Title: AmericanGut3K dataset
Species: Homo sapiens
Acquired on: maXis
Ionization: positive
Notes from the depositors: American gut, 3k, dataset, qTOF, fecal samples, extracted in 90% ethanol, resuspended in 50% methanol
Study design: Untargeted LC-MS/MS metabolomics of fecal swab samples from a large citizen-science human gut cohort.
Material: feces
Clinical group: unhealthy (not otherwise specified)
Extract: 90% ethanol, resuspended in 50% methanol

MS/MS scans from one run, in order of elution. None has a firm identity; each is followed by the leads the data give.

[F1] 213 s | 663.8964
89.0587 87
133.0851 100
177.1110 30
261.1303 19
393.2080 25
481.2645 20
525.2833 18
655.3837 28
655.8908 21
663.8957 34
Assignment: By mass alone: 89.0587 C4H9O2+. No formula scored well. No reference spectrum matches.

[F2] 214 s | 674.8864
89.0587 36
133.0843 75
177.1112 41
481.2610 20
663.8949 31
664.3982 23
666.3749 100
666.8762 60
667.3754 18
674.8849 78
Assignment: By mass alone: 89.0587 C4H9O2+. No formula scored well. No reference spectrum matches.

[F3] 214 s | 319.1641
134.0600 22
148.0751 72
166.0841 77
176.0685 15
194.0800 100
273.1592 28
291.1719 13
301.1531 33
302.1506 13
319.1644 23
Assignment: C17H23N2O4+; most likely C17H22N2O4 as [M+H]+. No structure assigned. This scan alone may not settle the call.
Possible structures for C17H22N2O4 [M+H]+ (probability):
CCc1c(Cc2[nH]c(C(=O)O)c(C)c2CC)[nH]c(C(=O)O)c1C: 12%
not listed: 88%
Peak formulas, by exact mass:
134.0600 C8H8NO+ loss of C9H15NO3
148.0751 C9H10NO+ loss of C8H13NO3
194.0800 C10H12NO3+ loss of C7H11NO
273.1592 C16H21N2O2+ loss of CH2O2
301.1531 C17H21N2O3+ loss of H2O
319.1644 C17H23N2O4+ precursor

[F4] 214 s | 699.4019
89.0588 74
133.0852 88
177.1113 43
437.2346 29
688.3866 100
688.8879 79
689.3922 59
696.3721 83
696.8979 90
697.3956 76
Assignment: By mass alone: 89.0588 C4H9O2+. No formula scored well. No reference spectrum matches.

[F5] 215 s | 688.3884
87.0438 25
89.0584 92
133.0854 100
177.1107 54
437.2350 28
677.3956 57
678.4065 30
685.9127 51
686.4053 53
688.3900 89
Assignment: By mass alone: 87.0438 C4H7O2+. No formula scored well. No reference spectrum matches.

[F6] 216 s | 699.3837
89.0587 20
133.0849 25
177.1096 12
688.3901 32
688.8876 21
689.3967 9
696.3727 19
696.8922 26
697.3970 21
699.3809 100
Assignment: By mass alone: 89.0587 C4H9O2+. No formula scored well. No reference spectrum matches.

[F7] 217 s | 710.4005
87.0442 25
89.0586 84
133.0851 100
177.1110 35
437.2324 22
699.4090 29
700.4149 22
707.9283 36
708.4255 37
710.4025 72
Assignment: By mass alone: 89.0586 C4H9O2+, 87.0442 C4H7O2+. No formula scored well. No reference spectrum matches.

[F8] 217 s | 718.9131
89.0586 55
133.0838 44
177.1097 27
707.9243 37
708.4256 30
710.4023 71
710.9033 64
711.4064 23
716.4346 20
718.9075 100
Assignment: By mass alone: 89.0586 C4H9O2+. No formula scored well. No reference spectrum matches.

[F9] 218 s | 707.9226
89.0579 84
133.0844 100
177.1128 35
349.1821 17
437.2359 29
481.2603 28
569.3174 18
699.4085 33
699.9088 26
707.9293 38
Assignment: No formula scored well. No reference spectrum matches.

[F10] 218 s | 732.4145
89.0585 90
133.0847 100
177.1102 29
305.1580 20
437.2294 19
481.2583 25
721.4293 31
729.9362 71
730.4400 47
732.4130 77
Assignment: Ion formula probably C35H55N8O9+. The selected precursor is its M+1 isotope peak.

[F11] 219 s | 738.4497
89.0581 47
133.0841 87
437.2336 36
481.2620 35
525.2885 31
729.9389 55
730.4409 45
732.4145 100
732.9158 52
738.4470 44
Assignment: No formula scored well. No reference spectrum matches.

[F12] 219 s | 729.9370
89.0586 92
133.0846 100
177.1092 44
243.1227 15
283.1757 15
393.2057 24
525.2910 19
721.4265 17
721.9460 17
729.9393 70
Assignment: By mass alone: 89.0586 C4H9O2+. No formula scored well. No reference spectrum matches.

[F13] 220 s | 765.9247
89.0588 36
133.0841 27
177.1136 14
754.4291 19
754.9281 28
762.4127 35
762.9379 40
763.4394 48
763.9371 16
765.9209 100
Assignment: By mass alone: 89.0588 C4H9O2+. No formula scored well. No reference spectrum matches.

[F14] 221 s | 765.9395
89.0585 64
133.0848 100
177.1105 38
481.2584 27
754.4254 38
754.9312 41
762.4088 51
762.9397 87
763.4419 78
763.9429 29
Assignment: By mass alone: 89.0585 C4H9O2+. No formula scored well. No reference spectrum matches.

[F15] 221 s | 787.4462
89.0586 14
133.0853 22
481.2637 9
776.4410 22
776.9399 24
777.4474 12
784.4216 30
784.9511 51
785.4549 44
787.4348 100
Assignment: By mass alone: 89.0586 C4H9O2+. No formula scored well. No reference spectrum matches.
